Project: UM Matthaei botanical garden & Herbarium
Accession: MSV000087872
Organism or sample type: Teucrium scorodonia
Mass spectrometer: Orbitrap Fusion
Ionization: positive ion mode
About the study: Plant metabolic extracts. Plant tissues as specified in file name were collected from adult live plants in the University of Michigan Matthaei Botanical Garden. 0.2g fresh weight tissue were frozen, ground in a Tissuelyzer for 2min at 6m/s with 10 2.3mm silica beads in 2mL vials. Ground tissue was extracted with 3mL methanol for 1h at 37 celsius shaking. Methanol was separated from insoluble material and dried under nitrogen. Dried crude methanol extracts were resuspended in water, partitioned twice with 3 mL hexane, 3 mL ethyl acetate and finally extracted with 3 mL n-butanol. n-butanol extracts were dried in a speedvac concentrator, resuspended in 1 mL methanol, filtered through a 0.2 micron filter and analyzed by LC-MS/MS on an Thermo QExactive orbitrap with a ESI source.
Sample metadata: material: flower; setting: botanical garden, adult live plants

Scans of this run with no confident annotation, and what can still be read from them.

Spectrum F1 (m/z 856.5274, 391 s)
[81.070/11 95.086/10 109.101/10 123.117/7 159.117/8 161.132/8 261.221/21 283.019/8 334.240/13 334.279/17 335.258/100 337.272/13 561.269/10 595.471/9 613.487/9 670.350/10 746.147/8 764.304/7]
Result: Fragments with one fitting formula: 161.132 C12H17+, 159.117 C12H15+, 123.117 C9H15+, 109.101 C8H13+, 95.086 C7H11+, 81.070 C6H9+.

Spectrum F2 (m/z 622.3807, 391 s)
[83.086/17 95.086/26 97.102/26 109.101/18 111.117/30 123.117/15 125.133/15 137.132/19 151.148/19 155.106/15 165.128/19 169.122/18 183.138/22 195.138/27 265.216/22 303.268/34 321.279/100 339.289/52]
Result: Tentative formulas, best first: C30H56NO12+ (score 0.54, explains 100%). Assuming C30H56NO12+: fragment formulas: 339.289 C21H39O3+, 321.279 C21H37O2+, 303.268 C21H35O+, 265.216 C17H29O2+, 195.138 C12H19O2+, 183.138 C11H19O2+, 169.122 C10H17O2+, 165.128 C11H17O+, 155.106 C9H15O2+, 151.148 C11H19+, 137.132 C10H17+, 125.133 C9H17+, 123.117 C9H15+, 111.117 C8H15+, 109.101 C8H13+, 97.102 C7H13+, 95.086 C7H11+, 83.086 C6H11+.

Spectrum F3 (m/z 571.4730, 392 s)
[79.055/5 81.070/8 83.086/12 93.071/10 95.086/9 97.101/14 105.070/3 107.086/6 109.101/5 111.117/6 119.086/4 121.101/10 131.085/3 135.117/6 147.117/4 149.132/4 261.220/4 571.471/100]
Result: Best ion formula, uncertain: C37H63O4+.
Peaks: 79.055: C6H7+; 81.070: C6H9+; 83.086: C6H11+; 93.071: C7H9+; 95.086: C7H11+; 97.101: C7H13+; 105.070: C8H9+; 107.086: C8H11+; 109.101: C8H13+; 111.117: C8H15+; 119.086: C9H11+; 121.101: C9H13+; 131.085: C10H11+; 135.117: C10H15+; 147.117: C11H15+; 149.132: C11H17+; 261.220: C18H29O+; 571.471: C37H63O4+ (precursor)

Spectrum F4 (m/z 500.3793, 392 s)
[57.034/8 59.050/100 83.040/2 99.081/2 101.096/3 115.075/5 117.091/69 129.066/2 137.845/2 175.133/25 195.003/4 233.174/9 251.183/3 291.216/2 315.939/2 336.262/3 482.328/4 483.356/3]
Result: Likely PPG (8), CC(O)COC(C)COC(C)COC(C)COC(C)COC(C)COC(C)COC(C)CO (C24H50O9, [M+NH4]+). Likely class: Organooxygen compounds. (p = 0.72).
Possible structures for C24H50O9 [M+NH4]+ (probability): PPG (8), CC(O)COC(C)COC(C)COC(C)COC(C)COC(C)COC(C)COC(C)CO: 72%; CC(O)COC(C)COC(C)COC(C)COCC(C)OCC(C)OCC(C)OCC(C)O: 6%; not listed: 22%
Peaks: 57.034: C3H5O+; 59.050: C3H7O+; 115.075: C6H11O2+; 117.091: C6H13O2+; 175.133: C9H19O3+; 233.174: C12H25O4+

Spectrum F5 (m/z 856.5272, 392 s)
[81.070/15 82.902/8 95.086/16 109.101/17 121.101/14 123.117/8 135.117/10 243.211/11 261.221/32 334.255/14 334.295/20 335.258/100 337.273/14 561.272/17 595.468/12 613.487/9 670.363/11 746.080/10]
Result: Fragments with one fitting formula: 135.117 C10H15+, 123.117 C9H15+, 121.101 C9H13+, 109.101 C8H13+, 95.086 C7H11+, 81.070 C6H9+.

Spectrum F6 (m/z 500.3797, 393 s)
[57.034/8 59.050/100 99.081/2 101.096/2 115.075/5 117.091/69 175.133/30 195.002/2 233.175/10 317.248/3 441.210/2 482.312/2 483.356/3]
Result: Likely PPG (8), CC(O)COC(C)COC(C)COC(C)COC(C)COC(C)COC(C)COC(C)CO (C24H50O9, [M+NH4]+). (p = 0.72).
Possible structures for C24H50O9 [M+NH4]+ (probability): PPG (8), CC(O)COC(C)COC(C)COC(C)COC(C)COC(C)COC(C)COC(C)CO: 72%; CC(O)COC(C)COC(C)COC(C)COCC(C)OCC(C)OCC(C)OCC(C)O: 6%; not listed: 22%
Peaks: 57.034: C3H5O+; 59.050: C3H7O+; 115.075: C6H11O2+; 117.091: C6H13O2+; 175.133: C9H19O3+; 233.175: C12H25O4+

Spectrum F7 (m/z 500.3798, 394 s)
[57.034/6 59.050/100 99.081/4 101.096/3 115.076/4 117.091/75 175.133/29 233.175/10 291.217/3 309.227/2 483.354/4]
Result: Likely PPG (8), CC(O)COC(C)COC(C)COC(C)COC(C)COC(C)COC(C)COC(C)CO (C24H50O9, [M+NH4]+). (p = 0.72).
Possible structures for C24H50O9 [M+NH4]+ (probability): PPG (8), CC(O)COC(C)COC(C)COC(C)COC(C)COC(C)COC(C)COC(C)CO: 72%; CC(O)COC(C)COC(C)COC(C)COCC(C)OCC(C)OCC(C)OCC(C)O: 6%; not listed: 22%
Peaks: 57.034: C3H5O+; 59.050: C3H7O+; 99.081: C6H11O+; 115.076: C6H11O2+; 117.091: C6H13O2+; 175.133: C9H19O3+; 233.175: C12H25O4+; 483.354: C24H51O9+ (NH3 lost)

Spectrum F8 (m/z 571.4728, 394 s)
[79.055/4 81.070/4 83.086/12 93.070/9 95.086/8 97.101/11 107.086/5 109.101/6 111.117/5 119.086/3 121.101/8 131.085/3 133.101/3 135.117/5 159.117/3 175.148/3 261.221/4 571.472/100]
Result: Best ion formula, uncertain: C37H63O4+.
Peaks: 79.055: C6H7+; 81.070: C6H9+; 83.086: C6H11+; 93.070: C7H9+; 95.086: C7H11+; 97.101: C7H13+; 107.086: C8H11+; 109.101: C8H13+; 111.117: C8H15+; 119.086: C9H11+; 121.101: C9H13+; 131.085: C10H11+; 133.101: C10H13+; 135.117: C10H15+; 159.117: C12H15+; 175.148: C13H19+; 261.221: C18H29O+; 571.472: C37H63O4+ (precursor)

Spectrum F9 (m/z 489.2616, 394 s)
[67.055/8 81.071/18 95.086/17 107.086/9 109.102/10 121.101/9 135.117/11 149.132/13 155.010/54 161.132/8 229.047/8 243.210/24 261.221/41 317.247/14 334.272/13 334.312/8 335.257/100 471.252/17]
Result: Best ion formula, uncertain: C24H42O8P+. (p = 0.79).
Peaks: 67.055: C5H7+; 81.071: C6H9+; 95.086: C7H11+; 107.086: C8H11+; 109.102: C8H13+; 121.101: C9H13+; 135.117: C10H15+; 149.132: C11H17+; 155.010: C3H8O5P+; 161.132: C12H17+; 229.047: C6H14O7P+; 243.210: C18H27+; 261.221: C18H29O+; 317.247: C21H33O2+ (C3H9O6P lost); 335.257: C21H35O3+ (C3H7O5P lost); 471.252: C24H40O7P+ (H2O lost)

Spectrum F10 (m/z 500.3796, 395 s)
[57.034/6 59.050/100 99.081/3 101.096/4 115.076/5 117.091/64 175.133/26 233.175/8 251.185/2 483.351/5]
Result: Likely PPG (8), CC(O)COC(C)COC(C)COC(C)COC(C)COC(C)COC(C)COC(C)CO (C24H50O9, [M+NH4]+). (p = 0.72).
Possible structures for C24H50O9 [M+NH4]+ (probability): PPG (8), CC(O)COC(C)COC(C)COC(C)COC(C)COC(C)COC(C)COC(C)CO: 72%; CC(O)COC(C)COC(C)COC(C)COCC(C)OCC(C)OCC(C)OCC(C)O: 6%; not listed: 22%
Peaks: 57.034: C3H5O+; 59.050: C3H7O+; 115.076: C6H11O2+; 117.091: C6H13O2+; 175.133: C9H19O3+; 233.175: C12H25O4+; 483.351: C24H51O9+ (NH3 lost)

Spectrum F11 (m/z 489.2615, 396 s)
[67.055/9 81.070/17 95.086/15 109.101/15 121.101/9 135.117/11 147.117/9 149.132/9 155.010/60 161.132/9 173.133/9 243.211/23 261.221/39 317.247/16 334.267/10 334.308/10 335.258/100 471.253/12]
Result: Best ion formula, uncertain: C24H42O8P+. Likely class: Glycerophospholipids. (p = 0.79).
Peaks: 67.055: C5H7+; 81.070: C6H9+; 95.086: C7H11+; 109.101: C8H13+; 121.101: C9H13+; 135.117: C10H15+; 147.117: C11H15+; 149.132: C11H17+; 155.010: C3H8O5P+; 161.132: C12H17+; 173.133: C13H17+; 243.211: C18H27+; 261.221: C18H29O+; 317.247: C21H33O2+ (C3H9O6P lost); 335.258: C21H35O3+ (C3H7O5P lost); 471.253: C24H40O7P+ (H2O lost)

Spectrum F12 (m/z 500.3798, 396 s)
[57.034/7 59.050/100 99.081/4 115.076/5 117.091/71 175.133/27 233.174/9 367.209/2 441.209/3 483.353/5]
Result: Likely PPG (8), CC(O)COC(C)COC(C)COC(C)COC(C)COC(C)COC(C)COC(C)CO (C24H50O9, [M+NH4]+). (p = 0.72).
Possible structures for C24H50O9 [M+NH4]+ (probability): PPG (8), CC(O)COC(C)COC(C)COC(C)COC(C)COC(C)COC(C)COC(C)CO: 72%; CC(O)COC(C)COC(C)COC(C)COCC(C)OCC(C)OCC(C)OCC(C)O: 6%; not listed: 22%
Peaks: 57.034: C3H5O+; 59.050: C3H7O+; 99.081: C6H11O+; 115.076: C6H11O2+; 117.091: C6H13O2+; 175.133: C9H19O3+; 233.174: C12H25O4+; 483.353: C24H51O9+ (NH3 lost)

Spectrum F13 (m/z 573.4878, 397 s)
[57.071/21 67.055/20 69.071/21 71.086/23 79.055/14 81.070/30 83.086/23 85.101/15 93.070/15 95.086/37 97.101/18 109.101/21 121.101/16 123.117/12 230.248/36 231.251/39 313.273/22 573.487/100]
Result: Best ion formula, uncertain: C37H65O4+. (p = 0.84).
Peaks: 57.071: C4H9+; 67.055: C5H7+; 69.071: C5H9+; 71.086: C5H11+; 79.055: C6H7+; 81.070: C6H9+; 83.086: C6H11+; 85.101: C6H13+; 93.070: C7H9+; 95.086: C7H11+; 97.101: C7H13+; 109.101: C8H13+; 121.101: C9H13+; 123.117: C9H15+; 313.273: C19H37O3+; 573.487: C37H65O4+ (precursor)

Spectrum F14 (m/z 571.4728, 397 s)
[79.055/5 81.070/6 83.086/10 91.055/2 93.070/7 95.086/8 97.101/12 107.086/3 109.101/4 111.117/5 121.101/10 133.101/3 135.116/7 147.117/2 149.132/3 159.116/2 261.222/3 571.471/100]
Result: Best ion formula, uncertain: C37H63O4+.
Peaks: 79.055: C6H7+; 81.070: C6H9+; 83.086: C6H11+; 91.055: C7H7+; 93.070: C7H9+; 95.086: C7H11+; 97.101: C7H13+; 107.086: C8H11+; 109.101: C8H13+; 111.117: C8H15+; 121.101: C9H13+; 133.101: C10H13+; 135.116: C10H15+; 147.117: C11H15+; 149.132: C11H17+; 159.116: C12H15+; 261.222: C18H29O+; 571.471: C37H63O4+ (precursor)

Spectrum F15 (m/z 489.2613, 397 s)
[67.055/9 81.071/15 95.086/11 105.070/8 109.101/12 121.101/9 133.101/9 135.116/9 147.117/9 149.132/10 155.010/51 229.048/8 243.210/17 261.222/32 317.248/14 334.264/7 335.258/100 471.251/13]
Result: Best ion formula, uncertain: C24H42O8P+. (p = 0.79).
Peaks: 67.055: C5H7+; 81.071: C6H9+; 95.086: C7H11+; 105.070: C8H9+; 109.101: C8H13+; 121.101: C9H13+; 133.101: C10H13+; 135.116: C10H15+; 147.117: C11H15+; 149.132: C11H17+; 155.010: C3H8O5P+; 229.048: C6H14O7P+; 243.210: C18H27+; 261.222: C18H29O+; 317.248: C21H33O2+ (C3H9O6P lost); 335.258: C21H35O3+ (C3H7O5P lost); 471.251: C24H40O7P+ (H2O lost)

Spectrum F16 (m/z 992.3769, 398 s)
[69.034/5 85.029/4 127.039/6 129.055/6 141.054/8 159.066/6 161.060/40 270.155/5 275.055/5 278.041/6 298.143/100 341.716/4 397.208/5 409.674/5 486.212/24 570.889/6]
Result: Fragments with one fitting formula: 127.039 C6H7O3+, 69.034 C4H5O+.

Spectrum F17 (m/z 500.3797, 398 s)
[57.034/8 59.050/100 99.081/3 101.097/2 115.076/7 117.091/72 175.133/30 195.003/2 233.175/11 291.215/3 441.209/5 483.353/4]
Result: Likely PPG (8), CC(O)COC(C)COC(C)COC(C)COC(C)COC(C)COC(C)COC(C)CO (C24H50O9, [M+NH4]+). (p = 0.72).
Possible structures for C24H50O9 [M+NH4]+ (probability): PPG (8), CC(O)COC(C)COC(C)COC(C)COC(C)COC(C)COC(C)COC(C)CO: 72%; CC(O)COC(C)COC(C)COC(C)COCC(C)OCC(C)OCC(C)OCC(C)O: 6%; not listed: 22%
Peaks: 57.034: C3H5O+; 59.050: C3H7O+; 115.076: C6H11O2+; 117.091: C6H13O2+; 175.133: C9H19O3+; 233.175: C12H25O4+; 483.353: C24H51O9+ (NH3 lost)

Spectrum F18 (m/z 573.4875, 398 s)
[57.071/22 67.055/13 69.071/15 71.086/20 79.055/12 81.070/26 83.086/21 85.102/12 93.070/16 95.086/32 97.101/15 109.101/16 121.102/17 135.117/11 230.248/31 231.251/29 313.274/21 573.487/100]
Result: Best ion formula, uncertain: C37H65O4+. (p = 0.62).
Peaks: 57.071: C4H9+; 67.055: C5H7+; 69.071: C5H9+; 71.086: C5H11+; 79.055: C6H7+; 81.070: C6H9+; 83.086: C6H11+; 85.102: C6H13+; 93.070: C7H9+; 95.086: C7H11+; 97.101: C7H13+; 109.101: C8H13+; 121.102: C9H13+; 135.117: C10H15+; 313.274: C19H37O3+; 573.487: C37H65O4+ (precursor)

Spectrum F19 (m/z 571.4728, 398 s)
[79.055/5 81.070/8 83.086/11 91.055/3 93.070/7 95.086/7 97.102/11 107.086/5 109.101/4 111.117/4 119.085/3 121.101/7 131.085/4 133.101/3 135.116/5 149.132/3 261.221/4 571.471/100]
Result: Best ion formula, uncertain: C37H63O4+.
Peaks: 79.055: C6H7+; 81.070: C6H9+; 83.086: C6H11+; 91.055: C7H7+; 93.070: C7H9+; 95.086: C7H11+; 97.102: C7H13+; 107.086: C8H11+; 109.101: C8H13+; 111.117: C8H15+; 119.085: C9H11+; 121.101: C9H13+; 131.085: C10H11+; 133.101: C10H13+; 135.116: C10H15+; 149.132: C11H17+; 261.221: C18H29O+; 571.471: C37H63O4+ (precursor)

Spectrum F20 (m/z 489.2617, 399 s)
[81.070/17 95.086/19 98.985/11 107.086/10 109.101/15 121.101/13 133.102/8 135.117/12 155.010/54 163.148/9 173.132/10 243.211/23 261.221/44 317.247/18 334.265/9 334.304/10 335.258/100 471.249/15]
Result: Best ion formula, uncertain: C24H42O8P+. (p = 0.79).
Peaks: 81.070: C6H9+; 95.086: C7H11+; 98.985: H4O4P+; 107.086: C8H11+; 109.101: C8H13+; 121.101: C9H13+; 133.102: C10H13+; 135.117: C10H15+; 155.010: C3H8O5P+; 163.148: C12H19+; 173.132: C13H17+; 243.211: C18H27+; 261.221: C18H29O+; 317.247: C21H33O2+ (C3H9O6P lost); 335.258: C21H35O3+ (C3H7O5P lost); 471.249: C24H40O7P+ (H2O lost)

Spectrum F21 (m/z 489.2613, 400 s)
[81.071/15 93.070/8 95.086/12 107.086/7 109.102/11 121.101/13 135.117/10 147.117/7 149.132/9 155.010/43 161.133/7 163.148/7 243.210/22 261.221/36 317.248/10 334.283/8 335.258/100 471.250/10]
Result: Best ion formula, uncertain: C24H42O8P+. (p = 0.79).
Peaks: 81.071: C6H9+; 93.070: C7H9+; 95.086: C7H11+; 107.086: C8H11+; 109.102: C8H13+; 121.101: C9H13+; 135.117: C10H15+; 147.117: C11H15+; 149.132: C11H17+; 155.010: C3H8O5P+; 161.133: C12H17+; 163.148: C12H19+; 243.210: C18H27+; 261.221: C18H29O+; 317.248: C21H33O2+ (C3H9O6P lost); 335.258: C21H35O3+ (C3H7O5P lost); 471.250: C24H40O7P+ (H2O lost)

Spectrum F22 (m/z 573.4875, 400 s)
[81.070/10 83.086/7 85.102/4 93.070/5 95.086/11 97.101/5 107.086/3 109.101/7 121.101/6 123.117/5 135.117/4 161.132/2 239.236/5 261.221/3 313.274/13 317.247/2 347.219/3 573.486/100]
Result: Best ion formula, uncertain: C37H65O4+. (p = 0.81).
Peaks: 81.070: C6H9+; 83.086: C6H11+; 85.102: C6H13+; 93.070: C7H9+; 95.086: C7H11+; 97.101: C7H13+; 107.086: C8H11+; 109.101: C8H13+; 121.101: C9H13+; 123.117: C9H15+; 135.117: C10H15+; 161.132: C12H17+; 239.236: C16H31O+; 261.221: C18H29O+; 313.274: C19H37O3+; 317.247: C21H33O2+; 573.486: C37H65O4+ (precursor)

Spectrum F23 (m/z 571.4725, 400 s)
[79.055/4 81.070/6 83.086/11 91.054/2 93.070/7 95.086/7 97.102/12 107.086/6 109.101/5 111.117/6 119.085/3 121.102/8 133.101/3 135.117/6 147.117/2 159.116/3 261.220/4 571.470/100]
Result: Best ion formula, uncertain: C37H63O4+.
Peaks: 79.055: C6H7+; 81.070: C6H9+; 83.086: C6H11+; 91.054: C7H7+; 93.070: C7H9+; 95.086: C7H11+; 97.102: C7H13+; 107.086: C8H11+; 109.101: C8H13+; 111.117: C8H15+; 119.085: C9H11+; 121.102: C9H13+; 133.101: C10H13+; 135.117: C10H15+; 147.117: C11H15+; 159.116: C12H15+; 571.470: C37H63O4+ (precursor)

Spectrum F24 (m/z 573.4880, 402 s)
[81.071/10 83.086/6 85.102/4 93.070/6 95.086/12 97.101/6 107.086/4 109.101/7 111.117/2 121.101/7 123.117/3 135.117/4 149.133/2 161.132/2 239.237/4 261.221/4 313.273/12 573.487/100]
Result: Best ion formula, uncertain: C37H65O4+. (p = 0.81).
Peaks: 81.071: C6H9+; 83.086: C6H11+; 85.102: C6H13+; 93.070: C7H9+; 95.086: C7H11+; 97.101: C7H13+; 107.086: C8H11+; 109.101: C8H13+; 111.117: C8H15+; 121.101: C9H13+; 123.117: C9H15+; 135.117: C10H15+; 149.133: C11H17+; 161.132: C12H17+; 239.237: C16H31O+; 261.221: C18H29O+; 313.273: C19H37O3+; 573.487: C37H65O4+ (precursor)

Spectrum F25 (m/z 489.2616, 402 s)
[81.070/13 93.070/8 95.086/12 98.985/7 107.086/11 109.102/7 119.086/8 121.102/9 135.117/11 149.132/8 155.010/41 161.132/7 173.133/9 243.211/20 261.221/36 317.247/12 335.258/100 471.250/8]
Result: Best ion formula, uncertain: C24H42O8P+. Likely class: Glycerophospholipids. (p = 0.79).
Peaks: 81.070: C6H9+; 93.070: C7H9+; 95.086: C7H11+; 98.985: H4O4P+; 107.086: C8H11+; 109.102: C8H13+; 119.086: C9H11+; 121.102: C9H13+; 135.117: C10H15+; 149.132: C11H17+; 155.010: C3H8O5P+; 161.132: C12H17+; 173.133: C13H17+; 243.211: C18H27+; 261.221: C18H29O+; 317.247: C21H33O2+ (C3H9O6P lost); 335.258: C21H35O3+ (C3H7O5P lost); 471.250: C24H40O7P+ (H2O lost)
